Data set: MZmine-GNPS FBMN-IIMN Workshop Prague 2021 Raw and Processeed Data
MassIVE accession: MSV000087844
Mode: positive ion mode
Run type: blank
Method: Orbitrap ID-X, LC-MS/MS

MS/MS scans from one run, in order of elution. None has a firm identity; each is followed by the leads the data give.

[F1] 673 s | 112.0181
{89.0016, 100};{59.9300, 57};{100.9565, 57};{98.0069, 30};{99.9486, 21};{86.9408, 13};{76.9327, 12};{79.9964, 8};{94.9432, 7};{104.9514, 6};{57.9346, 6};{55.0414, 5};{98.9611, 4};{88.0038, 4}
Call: Likely inorganic or metal-containing ion.

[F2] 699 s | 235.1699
{57.0697, 100} "C4H9+ (C11H14O2 lost)";{179.1069, 30} "C11H15O2+ (C4H8 lost)";{235.1697, 10} "C15H23O2+ precursor";{123.0439, 6} "C7H7O2+ (C8H16 lost)"
Call: [M+H]+ of C15H22O2; best candidate, uncertain: 3,5-Ditert-butyl-4-hydroxybenzaldehyde, CC(C)(C)c1cc(C=O)cc(C(C)(C)C)c1O.
Possible structures for C15H22O2 [M+H]+ (probability): 0.66 3,5-Ditert-butyl-4-hydroxybenzaldehyde, CC(C)(C)c1cc(C=O)cc(C(C)(C)C)c1O; 0.06 3,5-Di-tert-butylsalicylaldehyde, CC(C)(C)c1cc(C=O)c(O)c(C(C)(C)C)c1; 0.28 not listed

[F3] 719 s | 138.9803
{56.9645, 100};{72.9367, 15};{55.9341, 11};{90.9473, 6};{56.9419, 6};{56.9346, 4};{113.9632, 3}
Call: Likely inorganic or metal-containing ion.

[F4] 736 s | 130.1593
{57.0696, 100} "C4H9+ (C4H11N lost)";{112.9663, 36};{74.0960, 21} "C4H12N+ (C4H8 lost)";{130.1587, 16} "C8H20N+ precursor";{78.9965, 15};{88.9521, 14};{113.9632, 13};{74.9973, 10};{70.0648, 9};{71.9400, 8};{84.0440, 8};{60.9574, 7};{56.0493, 7};{87.0037, 7};{97.0074, 6};{61.9276, 5};{69.0438, 5};{72.0437, 4};{98.0133, 4};{59.0601, 4};{84.0805, 4};{107.0056, 4}
Call: Best ion formula, uncertain: C8H20N+. The call may need more than this one scan.

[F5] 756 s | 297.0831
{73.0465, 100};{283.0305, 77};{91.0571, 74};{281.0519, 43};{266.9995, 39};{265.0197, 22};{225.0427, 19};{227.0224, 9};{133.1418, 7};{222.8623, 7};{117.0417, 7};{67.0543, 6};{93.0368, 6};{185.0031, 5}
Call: Reads as iron adduct ion (FeC10H25O4S+).

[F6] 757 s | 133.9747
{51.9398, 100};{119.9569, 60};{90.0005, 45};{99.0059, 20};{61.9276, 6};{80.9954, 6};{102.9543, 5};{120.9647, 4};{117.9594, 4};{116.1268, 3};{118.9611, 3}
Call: Likely inorganic or metal-containing ion.

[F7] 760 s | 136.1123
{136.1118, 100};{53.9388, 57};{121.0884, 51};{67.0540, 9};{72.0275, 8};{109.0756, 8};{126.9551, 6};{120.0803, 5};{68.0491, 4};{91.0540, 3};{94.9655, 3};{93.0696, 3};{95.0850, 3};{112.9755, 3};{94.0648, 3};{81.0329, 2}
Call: The ion is C9H14N+.

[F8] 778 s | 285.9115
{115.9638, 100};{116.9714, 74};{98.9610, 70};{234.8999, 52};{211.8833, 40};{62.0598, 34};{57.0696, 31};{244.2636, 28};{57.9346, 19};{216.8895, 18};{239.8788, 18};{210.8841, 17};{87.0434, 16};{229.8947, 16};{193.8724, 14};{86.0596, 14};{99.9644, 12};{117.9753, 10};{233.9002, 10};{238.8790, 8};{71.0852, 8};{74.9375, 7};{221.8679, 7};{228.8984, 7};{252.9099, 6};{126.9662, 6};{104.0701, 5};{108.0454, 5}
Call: Likely inorganic or metal-containing ion.

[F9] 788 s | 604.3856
{177.1274, 100} "C12H17O+ (*Cc1cc(C)c(O)c(C(C)(C)C)c1)";{87.0437, 34} "C4H7O2+";{207.1016, 29} "C12H15O3+";{263.1645, 19} "C16H23O3+ (*CCOC(=O)CCc1cc(C)c(O)c(C(C)(C)C)c1)";{163.0753, 12} "C10H11O2+";{121.0644, 12} "C8H9O+";{219.1383, 8} "C14H19O2+ (*C(=O)CCc1cc(C)c(O)c(C(C)(C)C)c1)"
Call: [M+NH4]+ of C34H50O8, probably Cc1cc(CCC(=O)OCCOCCOCCOC(=O)CCc2cc(C)c(O)c(C(C)(C)C)c2)cc(C(C)(C)C)c1O. Likely class: Benzene and substituted derivatives.
Possible structures for C34H50O8 [M+NH4]+ (probability): 0.85 Cc1cc(CCC(=O)OCCOCCOCCOC(=O)CCc2cc(C)c(O)c(C(C)(C)C)c2)cc(C(C)(C)C)c1O; 0.15 not listed

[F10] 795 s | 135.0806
{71.0292, 100};{79.0544, 53} "C6H7+ (C3H4O lost)";{55.0180, 45} "C3H3O+ (C6H8 lost)";{91.0544, 32} "C7H7+ (C2H4O lost)";{52.9403, 19};{80.0344, 17};{95.0494, 15} "C6H7O+ (C3H4 lost)";{82.0141, 8};{67.0542, 8} "C5H7+ (C4H4O lost)";{93.0695, 8} "C7H9+ (C2H2O lost)";{62.0238, 8};{115.0542, 7};{135.0814, 7} "C9H11O+ precursor";{100.0247, 6};{51.9401, 6};{107.0491, 6} "C7H7O+ (C2H4 lost)";{91.0013, 5};{121.9566, 5};{107.0863, 5};{120.9755, 4};{81.0342, 4} "C5H5O+ (C4H6 lost)"
Call: The ion is C9H11O+.

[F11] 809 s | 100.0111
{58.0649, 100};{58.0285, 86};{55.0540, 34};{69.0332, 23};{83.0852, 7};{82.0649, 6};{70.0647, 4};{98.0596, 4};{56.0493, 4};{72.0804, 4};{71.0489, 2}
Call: Unassigned.

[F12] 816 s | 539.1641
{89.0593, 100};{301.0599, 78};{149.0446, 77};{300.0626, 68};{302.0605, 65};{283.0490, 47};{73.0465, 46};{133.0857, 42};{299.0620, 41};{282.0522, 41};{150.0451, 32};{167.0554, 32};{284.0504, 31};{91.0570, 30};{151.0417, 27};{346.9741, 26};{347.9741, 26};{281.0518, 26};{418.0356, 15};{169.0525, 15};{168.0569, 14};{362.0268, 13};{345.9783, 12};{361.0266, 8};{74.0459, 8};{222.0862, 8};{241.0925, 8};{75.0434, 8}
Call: Not annotated.

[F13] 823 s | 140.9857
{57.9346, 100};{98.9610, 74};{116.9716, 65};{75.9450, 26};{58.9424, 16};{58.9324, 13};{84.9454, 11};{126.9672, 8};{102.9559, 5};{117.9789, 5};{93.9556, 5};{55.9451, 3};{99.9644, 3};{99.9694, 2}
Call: Likely inorganic or metal-containing ion.

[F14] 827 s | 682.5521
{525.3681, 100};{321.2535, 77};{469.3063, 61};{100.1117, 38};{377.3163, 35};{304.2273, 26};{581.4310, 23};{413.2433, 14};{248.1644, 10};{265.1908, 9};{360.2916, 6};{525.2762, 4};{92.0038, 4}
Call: Ranked ion formulas (unconfirmed): C40H77NO5P+ (94% of fragment height).

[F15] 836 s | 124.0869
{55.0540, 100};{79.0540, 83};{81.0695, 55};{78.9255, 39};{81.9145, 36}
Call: Ion C6H10N3+, likely [M+H]+ of C6H9N3; structure open.

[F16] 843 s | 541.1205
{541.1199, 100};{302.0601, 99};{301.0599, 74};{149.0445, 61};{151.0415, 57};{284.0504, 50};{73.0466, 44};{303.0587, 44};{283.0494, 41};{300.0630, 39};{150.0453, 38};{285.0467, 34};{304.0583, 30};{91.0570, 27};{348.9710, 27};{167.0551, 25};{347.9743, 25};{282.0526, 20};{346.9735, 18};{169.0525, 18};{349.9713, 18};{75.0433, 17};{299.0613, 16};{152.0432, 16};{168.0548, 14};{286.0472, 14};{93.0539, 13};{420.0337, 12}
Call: Unassigned.

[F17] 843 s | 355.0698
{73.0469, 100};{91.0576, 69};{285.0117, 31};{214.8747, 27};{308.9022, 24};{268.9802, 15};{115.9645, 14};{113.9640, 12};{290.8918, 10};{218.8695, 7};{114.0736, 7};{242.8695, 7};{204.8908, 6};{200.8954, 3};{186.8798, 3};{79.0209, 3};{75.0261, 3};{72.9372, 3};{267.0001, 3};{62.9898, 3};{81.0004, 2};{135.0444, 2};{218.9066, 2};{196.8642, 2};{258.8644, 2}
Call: Likely siloxane background ion.

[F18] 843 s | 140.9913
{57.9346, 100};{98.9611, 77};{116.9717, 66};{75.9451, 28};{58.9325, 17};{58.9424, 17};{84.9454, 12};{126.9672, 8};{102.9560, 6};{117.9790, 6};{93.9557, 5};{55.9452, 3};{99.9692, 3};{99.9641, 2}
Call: Likely inorganic or metal-containing ion.

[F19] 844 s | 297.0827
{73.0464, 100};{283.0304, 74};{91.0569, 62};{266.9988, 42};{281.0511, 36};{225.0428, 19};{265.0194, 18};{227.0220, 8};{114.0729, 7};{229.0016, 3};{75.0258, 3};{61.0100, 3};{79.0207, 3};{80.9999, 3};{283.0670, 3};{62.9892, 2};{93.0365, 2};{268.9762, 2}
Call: Reads as iron adduct ion (FeC10H25O4S+).
